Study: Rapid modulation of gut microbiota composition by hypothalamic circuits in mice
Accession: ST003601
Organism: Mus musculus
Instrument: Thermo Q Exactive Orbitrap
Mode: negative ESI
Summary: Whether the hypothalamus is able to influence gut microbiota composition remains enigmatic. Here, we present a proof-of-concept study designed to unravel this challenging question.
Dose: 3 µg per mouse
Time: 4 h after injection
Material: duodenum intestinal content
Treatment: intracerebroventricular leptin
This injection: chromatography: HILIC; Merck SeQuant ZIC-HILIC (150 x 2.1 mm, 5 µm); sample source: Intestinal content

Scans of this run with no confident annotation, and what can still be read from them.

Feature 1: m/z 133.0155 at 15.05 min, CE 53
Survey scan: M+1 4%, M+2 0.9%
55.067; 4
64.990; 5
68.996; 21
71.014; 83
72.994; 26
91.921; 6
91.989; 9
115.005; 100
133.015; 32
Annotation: Ion formula probably C5HN4O-. A better scan would help confirm this.

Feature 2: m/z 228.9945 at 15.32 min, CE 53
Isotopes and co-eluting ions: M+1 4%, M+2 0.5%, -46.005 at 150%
55.943; 6
68.996; 100 CF3-
69.999; 38
84.101; 8
91.993; 12
112.987; 15
113.991; 17
177.050; 9
Annotation: Ion formula C4H3F6O4-; adduct and structure open. Class: Organooxygen compounds. A better scan would help confirm this. (p = 0.96)

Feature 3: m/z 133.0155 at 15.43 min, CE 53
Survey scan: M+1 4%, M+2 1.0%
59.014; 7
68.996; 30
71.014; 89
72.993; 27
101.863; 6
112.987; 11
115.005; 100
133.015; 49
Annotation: Ion formula probably C5HN4O-. A better scan would help confirm this.

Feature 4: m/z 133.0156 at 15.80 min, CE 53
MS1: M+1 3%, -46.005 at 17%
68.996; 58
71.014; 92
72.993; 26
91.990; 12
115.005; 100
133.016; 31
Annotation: Ion formula probably C5HN4O-. A better scan would help confirm this.

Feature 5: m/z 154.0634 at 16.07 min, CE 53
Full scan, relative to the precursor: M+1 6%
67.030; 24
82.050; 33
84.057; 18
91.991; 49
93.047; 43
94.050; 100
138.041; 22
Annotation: Low-mass fragments fit 84.057 C3H6N3-, 67.030 C3H3N2-.

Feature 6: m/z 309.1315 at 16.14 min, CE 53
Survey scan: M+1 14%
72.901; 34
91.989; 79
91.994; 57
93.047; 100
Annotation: Ion formula probably C12H17N6O4-. A better scan would help confirm this. Much of the strong signal is not assigned to this ion.

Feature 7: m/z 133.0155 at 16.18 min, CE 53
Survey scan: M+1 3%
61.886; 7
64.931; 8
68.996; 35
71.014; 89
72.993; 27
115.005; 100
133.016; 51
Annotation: Ion formula probably C5HN4O-. A better scan would help confirm this.

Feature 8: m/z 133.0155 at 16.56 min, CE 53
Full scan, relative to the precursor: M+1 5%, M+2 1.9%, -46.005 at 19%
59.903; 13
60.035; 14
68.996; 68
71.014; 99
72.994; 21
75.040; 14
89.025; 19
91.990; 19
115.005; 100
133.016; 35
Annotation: Ion formula probably C5HN4O-. A better scan would help confirm this.

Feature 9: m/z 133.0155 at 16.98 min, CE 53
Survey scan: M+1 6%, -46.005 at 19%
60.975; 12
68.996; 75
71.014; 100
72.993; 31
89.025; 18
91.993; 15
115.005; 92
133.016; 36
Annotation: Ion formula probably C5HN4O-. A better scan would help confirm this.

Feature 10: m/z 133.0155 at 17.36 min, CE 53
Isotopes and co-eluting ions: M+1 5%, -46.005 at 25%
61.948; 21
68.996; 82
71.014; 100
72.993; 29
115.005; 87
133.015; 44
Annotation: Ion formula probably C5HN4O-. A better scan would help confirm this.

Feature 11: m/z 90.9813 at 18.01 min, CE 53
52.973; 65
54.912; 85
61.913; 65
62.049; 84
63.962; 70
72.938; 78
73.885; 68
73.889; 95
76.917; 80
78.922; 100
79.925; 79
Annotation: Reads as inorganic or metal-containing ion. (p = 0.65) The spectrum may be mixed.

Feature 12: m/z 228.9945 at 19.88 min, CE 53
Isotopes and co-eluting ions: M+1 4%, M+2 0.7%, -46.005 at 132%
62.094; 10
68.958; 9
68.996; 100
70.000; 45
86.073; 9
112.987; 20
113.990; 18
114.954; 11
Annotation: Ion formula probably C4H3F6O4-. A better scan would help confirm this.

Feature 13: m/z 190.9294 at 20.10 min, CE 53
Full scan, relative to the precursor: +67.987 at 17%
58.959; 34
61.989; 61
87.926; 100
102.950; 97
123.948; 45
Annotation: Reads as inorganic or metal-containing ion. (p = 0.80)

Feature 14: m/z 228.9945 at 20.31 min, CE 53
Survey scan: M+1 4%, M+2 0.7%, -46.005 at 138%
68.996; 100 CF3-
69.999; 29
96.093; 10
108.864; 9
112.987; 15
113.990; 12
Annotation: Ion formula probably C4H3F6O4-. A better scan would help confirm this. (p = 0.82)

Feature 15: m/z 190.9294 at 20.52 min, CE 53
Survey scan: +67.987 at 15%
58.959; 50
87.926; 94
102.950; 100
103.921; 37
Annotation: Reads as inorganic or metal-containing ion. (p = 0.65)
